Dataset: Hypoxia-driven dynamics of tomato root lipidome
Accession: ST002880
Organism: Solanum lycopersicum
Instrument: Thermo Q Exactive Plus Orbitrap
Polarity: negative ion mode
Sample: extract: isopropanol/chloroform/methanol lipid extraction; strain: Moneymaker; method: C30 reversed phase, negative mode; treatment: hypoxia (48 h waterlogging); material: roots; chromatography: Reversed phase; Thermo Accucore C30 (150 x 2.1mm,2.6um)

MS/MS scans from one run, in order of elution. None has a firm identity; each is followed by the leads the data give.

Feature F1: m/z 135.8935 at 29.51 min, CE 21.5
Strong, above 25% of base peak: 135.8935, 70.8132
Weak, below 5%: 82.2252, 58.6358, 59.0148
Likely inorganic or metal-containing ion. A better scan would help confirm this. (p = 0.78)

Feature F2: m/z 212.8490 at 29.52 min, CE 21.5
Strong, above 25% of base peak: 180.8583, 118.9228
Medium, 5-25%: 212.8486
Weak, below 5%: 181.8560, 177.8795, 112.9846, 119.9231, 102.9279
Likely inorganic or metal-containing ion. (p = 0.80) The spectrum may be mixed.

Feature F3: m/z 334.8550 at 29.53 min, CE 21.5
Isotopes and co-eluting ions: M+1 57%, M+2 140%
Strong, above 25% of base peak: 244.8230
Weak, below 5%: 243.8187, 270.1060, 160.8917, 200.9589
Likely inorganic or metal-containing ion. A better scan would help confirm this. (p = 0.78)

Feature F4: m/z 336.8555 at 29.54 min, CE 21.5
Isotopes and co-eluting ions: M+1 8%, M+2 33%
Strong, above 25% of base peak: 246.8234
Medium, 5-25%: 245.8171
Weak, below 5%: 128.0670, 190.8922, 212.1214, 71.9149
Likely inorganic or metal-containing ion. (p = 0.65)

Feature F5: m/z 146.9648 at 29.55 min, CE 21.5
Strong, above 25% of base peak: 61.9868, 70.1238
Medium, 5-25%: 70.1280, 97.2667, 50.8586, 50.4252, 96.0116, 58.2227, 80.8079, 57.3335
Likely inorganic or metal-containing ion. A better scan would help confirm this. (p = 0.78)

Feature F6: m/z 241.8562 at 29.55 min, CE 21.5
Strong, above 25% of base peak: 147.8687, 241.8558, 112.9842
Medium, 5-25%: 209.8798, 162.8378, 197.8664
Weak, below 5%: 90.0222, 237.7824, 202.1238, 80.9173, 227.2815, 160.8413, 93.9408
Likely inorganic or metal-containing ion. A better scan would help confirm this. (p = 0.78)

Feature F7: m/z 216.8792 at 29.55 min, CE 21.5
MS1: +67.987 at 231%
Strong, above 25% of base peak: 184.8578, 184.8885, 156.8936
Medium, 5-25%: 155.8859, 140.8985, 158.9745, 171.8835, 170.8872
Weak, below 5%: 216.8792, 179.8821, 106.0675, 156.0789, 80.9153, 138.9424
Likely inorganic or metal-containing ion. (p = 0.80)

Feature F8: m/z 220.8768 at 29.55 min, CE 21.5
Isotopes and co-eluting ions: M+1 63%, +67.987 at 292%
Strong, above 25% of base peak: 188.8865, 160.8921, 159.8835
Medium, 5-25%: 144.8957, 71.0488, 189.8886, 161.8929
Likely inorganic or metal-containing ion. (p = 0.80)

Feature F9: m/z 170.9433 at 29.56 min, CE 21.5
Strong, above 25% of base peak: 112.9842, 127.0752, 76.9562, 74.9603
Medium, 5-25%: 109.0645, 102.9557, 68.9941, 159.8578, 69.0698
Likely inorganic or metal-containing ion. (p = 0.80) The spectrum may be mixed.

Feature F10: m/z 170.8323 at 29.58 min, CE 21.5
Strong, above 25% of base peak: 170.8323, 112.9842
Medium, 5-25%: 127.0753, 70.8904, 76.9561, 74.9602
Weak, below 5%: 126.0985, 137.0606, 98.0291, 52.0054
Likely inorganic or metal-containing ion. (p = 0.80) The spectrum may be mixed.

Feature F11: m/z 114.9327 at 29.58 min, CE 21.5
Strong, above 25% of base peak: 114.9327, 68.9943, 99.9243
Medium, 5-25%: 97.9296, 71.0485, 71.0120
Likely inorganic or metal-containing ion. A better scan would help confirm this. (p = 0.78) The spectrum may be mixed.

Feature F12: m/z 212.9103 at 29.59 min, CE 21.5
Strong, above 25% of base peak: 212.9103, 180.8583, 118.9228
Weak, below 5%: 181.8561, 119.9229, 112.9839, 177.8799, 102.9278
Likely inorganic or metal-containing ion. (p = 0.80)

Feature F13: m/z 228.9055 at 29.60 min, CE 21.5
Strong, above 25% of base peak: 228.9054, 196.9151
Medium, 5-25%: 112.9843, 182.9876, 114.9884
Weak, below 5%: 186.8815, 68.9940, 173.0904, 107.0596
Likely inorganic or metal-containing ion. (p = 0.80)

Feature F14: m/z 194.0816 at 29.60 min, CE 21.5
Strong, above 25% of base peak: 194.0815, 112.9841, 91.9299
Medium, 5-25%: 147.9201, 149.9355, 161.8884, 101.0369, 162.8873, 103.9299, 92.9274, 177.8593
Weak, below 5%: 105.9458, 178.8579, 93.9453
Likely inorganic or metal-containing ion. (p = 0.80) The spectrum may be mixed.

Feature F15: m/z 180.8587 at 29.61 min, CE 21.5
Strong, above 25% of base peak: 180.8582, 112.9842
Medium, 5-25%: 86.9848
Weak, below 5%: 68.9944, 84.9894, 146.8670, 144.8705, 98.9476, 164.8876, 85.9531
Likely inorganic or metal-containing ion. (p = 0.80) The spectrum may be mixed.

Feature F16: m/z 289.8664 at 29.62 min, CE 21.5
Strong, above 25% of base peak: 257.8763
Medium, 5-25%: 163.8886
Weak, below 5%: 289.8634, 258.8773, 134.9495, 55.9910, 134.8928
Likely inorganic or metal-containing ion. A better scan would help confirm this. (p = 0.78)

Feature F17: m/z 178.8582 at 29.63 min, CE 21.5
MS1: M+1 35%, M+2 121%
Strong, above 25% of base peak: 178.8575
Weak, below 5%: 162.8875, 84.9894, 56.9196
Likely inorganic or metal-containing ion. A better scan would help confirm this. (p = 0.78)

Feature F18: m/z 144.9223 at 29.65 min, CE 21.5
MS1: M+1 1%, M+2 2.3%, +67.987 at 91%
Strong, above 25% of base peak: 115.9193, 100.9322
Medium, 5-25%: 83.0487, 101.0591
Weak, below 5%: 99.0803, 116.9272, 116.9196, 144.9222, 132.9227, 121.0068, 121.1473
Likely inorganic or metal-containing ion. (p = 0.80)

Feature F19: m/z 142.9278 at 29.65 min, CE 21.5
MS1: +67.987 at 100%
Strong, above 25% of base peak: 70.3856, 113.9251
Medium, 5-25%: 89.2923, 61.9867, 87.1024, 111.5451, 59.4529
Likely inorganic or metal-containing ion. A better scan would help confirm this. (p = 0.78)

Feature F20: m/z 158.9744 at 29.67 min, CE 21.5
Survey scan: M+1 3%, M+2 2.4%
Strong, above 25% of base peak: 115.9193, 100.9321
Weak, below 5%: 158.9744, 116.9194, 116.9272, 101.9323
Likely inorganic or metal-containing ion. (p = 0.80)

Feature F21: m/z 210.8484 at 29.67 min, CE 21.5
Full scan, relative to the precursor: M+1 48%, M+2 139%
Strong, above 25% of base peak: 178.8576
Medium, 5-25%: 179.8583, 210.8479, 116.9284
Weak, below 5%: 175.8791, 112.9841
Likely inorganic or metal-containing ion. (p = 0.80)

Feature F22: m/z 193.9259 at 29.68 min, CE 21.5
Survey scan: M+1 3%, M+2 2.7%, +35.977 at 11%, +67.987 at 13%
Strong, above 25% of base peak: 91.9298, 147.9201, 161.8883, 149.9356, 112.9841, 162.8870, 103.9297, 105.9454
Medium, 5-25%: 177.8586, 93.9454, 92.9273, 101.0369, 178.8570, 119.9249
Likely inorganic or metal-containing ion. (p = 0.80)

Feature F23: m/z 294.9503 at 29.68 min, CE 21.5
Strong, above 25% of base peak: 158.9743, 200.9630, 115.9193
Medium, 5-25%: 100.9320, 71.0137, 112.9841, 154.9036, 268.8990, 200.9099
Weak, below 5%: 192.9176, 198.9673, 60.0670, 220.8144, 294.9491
Likely inorganic or metal-containing ion. (p = 0.80)

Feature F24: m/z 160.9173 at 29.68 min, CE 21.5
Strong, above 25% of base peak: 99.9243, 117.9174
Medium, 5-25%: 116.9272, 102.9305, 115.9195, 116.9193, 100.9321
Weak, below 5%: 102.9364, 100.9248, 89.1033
Likely inorganic or metal-containing ion. (p = 0.80) The spectrum may be mixed.

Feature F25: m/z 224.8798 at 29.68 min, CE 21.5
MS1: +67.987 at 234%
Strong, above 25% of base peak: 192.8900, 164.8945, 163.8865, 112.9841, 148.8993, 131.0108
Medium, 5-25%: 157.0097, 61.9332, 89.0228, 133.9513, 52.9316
Likely inorganic or metal-containing ion. (p = 0.80)

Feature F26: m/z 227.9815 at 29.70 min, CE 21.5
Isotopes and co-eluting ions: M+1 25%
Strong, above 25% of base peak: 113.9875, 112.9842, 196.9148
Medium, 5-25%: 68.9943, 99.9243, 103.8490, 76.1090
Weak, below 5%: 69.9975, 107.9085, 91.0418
Likely inorganic or metal-containing ion. (p = 0.80)

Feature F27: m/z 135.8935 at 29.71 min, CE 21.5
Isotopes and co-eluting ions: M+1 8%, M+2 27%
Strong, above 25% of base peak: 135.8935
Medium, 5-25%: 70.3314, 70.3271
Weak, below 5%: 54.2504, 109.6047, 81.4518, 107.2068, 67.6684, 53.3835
Likely inorganic or metal-containing ion. A better scan would help confirm this. (p = 0.78)

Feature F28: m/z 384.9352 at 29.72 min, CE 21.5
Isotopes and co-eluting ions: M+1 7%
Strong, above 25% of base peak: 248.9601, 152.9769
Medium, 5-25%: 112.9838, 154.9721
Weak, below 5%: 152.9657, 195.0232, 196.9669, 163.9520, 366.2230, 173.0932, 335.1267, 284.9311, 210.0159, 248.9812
Likely inorganic or metal-containing ion. (p = 0.80)

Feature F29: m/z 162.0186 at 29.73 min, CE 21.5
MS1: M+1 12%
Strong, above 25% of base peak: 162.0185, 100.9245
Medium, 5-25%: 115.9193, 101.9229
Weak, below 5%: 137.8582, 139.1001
Likely inorganic or metal-containing ion. (p = 0.65)
